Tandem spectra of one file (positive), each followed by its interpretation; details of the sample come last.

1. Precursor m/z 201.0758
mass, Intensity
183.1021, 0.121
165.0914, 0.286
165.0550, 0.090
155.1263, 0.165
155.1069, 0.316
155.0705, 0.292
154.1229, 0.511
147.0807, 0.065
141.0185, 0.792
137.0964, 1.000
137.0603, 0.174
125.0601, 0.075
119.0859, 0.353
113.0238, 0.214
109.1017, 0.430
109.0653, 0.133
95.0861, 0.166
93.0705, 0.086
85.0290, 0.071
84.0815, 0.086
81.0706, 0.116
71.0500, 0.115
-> Best ion formula, uncertain: C9H13O5+. Elutes at 692 s.

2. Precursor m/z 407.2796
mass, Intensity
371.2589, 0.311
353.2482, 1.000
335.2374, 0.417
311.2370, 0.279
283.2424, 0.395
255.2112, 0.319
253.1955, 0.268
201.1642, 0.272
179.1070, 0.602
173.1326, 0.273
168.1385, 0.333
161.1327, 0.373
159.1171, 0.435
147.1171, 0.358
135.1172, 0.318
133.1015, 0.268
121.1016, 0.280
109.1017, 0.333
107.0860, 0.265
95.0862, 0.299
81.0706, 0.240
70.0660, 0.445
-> Neutral losses: 2 H2O to 371.2589, 3 H2O to 353.2482. By mass alone: 173.1326 C13H17+, 161.1327 C12H17+, 159.1171 C12H15+, 147.1171 C11H15+, 135.1172 C10H15+, 133.1015 C10H13+, 121.1016 C9H13+, 109.1017 C8H13+, 107.0860 C8H11+, 95.0862 C7H11+, 81.0706 C6H9+, 70.0660 C4H8N+. Often a marker: 70.0660 (proline immonium); isomers are possible. Elutes at 696 s.

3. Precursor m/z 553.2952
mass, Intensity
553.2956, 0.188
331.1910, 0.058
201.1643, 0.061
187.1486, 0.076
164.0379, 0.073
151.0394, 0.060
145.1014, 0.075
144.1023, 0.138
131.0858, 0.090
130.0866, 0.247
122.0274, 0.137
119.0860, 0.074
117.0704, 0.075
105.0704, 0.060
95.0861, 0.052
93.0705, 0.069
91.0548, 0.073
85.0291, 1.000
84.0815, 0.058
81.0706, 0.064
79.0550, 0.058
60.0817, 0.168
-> Formula candidates: C28H45N2O7S+ (100% of fragment height). By mass alone: 145.1014 C11H13+, 131.0858 C10H11+, 119.0860 C9H11+, 117.0704 C9H9+, 105.0704 C8H9+, 95.0861 C7H11+, 93.0705 C7H9+, 91.0548 C7H7+, 85.0291 C4H5O2+, 84.0815 C5H10N+, 81.0706 C6H9+, 79.0550 C6H7+, 60.0817 C3H10N+. Often a marker: 85.0291 (the acylcarnitine marker); isomers are possible. Elutes at 695 s.

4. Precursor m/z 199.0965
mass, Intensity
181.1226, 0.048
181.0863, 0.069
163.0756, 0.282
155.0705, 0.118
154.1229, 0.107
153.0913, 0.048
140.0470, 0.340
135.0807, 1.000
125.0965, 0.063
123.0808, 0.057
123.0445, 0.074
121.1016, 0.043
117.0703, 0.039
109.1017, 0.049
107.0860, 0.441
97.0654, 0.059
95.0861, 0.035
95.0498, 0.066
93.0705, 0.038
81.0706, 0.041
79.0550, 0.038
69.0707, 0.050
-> Ion C10H15O4+, likely [M+H]+ of C10H14O4; structure open. Elutes at 691 s.
Assigned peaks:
  181.0863 = C10H13O3+ (H2O lost)
  163.0756 = C10H11O2+ (2 H2O lost)
  155.0705 = C8H11O3+ (C2H4O lost)
  153.0913 = C9H13O2+ (CH2O2 lost)
  140.0470 = C7H8O3+•
  135.0807 = C9H11O+ (CH2O2 + H2O lost)
  125.0965 = C8H13O+ (C2H2O3 lost)
  123.0808 = C8H11O+ (C2H4O3 lost)
  123.0445 = C7H7O2+ (C3H8O2 lost)
  121.1016 = C9H13+ (CH2O4 lost)
  109.1017 = C8H13+ (C2H2O4 lost)
  107.0860 = C8H11+ (C2H4O4 lost)
  97.0654 = C6H9O+
  95.0498 = C6H7O+
  81.0706 = C6H9+
  69.0707 = C5H9+

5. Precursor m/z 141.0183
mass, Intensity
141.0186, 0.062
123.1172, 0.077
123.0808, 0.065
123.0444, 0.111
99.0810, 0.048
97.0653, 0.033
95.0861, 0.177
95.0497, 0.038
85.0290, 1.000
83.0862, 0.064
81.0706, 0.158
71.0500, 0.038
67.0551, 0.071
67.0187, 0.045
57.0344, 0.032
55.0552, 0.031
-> Ion C6H5O4+, likely [M+H]+ of C6H4O4; structure open. Elutes at 693 s.
Assigned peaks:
  141.0186 = C6H5O4+ precursor
  85.0290 = C4H5O2+ (C2O2 lost)
  67.0187 = C4H3O+ (C2H2O3 lost)

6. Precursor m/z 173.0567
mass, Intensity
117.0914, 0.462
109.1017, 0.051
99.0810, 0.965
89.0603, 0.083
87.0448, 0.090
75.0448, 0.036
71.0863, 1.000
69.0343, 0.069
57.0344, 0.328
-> By mass alone: 89.0603 C4H9O2+, 87.0448 C4H7O2+, 69.0343 C4H5O+, 57.0344 C3H5O+. Elutes at 697 s.

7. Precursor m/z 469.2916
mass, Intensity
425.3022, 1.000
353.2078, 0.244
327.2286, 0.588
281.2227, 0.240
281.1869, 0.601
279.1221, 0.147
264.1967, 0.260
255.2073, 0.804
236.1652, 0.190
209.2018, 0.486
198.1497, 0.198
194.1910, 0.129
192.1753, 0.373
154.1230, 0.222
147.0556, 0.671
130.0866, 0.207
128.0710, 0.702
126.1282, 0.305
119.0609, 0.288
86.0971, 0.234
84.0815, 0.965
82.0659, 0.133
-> Best ion formula, uncertain: C24H41N2O7+. Elutes at 696 s.
Assigned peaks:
  425.3022 = C23H41N2O5+ (CO2 lost)
  353.2078 = C18H29N2O5+
  327.2286 = C17H31N2O4+
  281.2227 = C16H29N2O2+
  281.1869 = C15H25N2O3+
  279.1221 = C15H19O5+
  264.1967 = C16H26NO2+
  255.2073 = C14H27N2O2+
  236.1652 = C14H22NO2+
  209.2018 = C13H25N2+
  198.1497 = C11H20NO2+
  194.1910 = C13H24N+
  192.1753 = C13H22N+
  154.1230 = C9H16NO+
  147.0556 = C8H7N2O+
  130.0866 = C6H12NO2+
  128.0710 = C6H10NO2+
  126.1282 = C8H16N+
  119.0609 = C7H7N2+
  86.0971 = C5H12N+
  84.0815 = C5H10N+
  82.0659 = C5H8N+

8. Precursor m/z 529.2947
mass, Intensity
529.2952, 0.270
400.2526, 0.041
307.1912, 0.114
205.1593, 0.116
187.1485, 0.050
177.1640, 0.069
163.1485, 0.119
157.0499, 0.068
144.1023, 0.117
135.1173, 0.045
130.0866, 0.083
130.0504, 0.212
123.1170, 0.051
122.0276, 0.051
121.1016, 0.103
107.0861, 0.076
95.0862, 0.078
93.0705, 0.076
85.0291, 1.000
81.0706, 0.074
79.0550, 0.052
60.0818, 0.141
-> Formula candidates: C26H45N2O7S+ (100% of fragment height). By mass alone: 163.1485 C12H19+, 130.0504 C5H8NO3+, 123.1170 C9H15+, 121.1016 C9H13+, 107.0861 C8H11+, 95.0862 C7H11+, 93.0705 C7H9+, 85.0291 C4H5O2+, 81.0706 C6H9+, 79.0550 C6H7+, 60.0818 C3H10N+. Often a marker: 85.0291 (the acylcarnitine marker); isomers are possible. Elutes at 698 s.

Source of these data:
Organism or sample type: Mus musculus
Instrument: Q-Exactive
Study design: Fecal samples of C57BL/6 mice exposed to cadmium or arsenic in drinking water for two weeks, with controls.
Preparation in this study: Fecal samples; nanoLC (EASY nLC-1000) with C18 pre-column and 15 cm self-packed column, 0.1% formic acid/80% acetonitrile gradient; Q-Exactive, data-dependent Top 10, HCD NCE 30.
Sample metadata: material: feces; time: 2 weeks exposure; method: nanoLC Q-Exactive positive DDA; strain: C57BL/6; medium: drinking water
Study: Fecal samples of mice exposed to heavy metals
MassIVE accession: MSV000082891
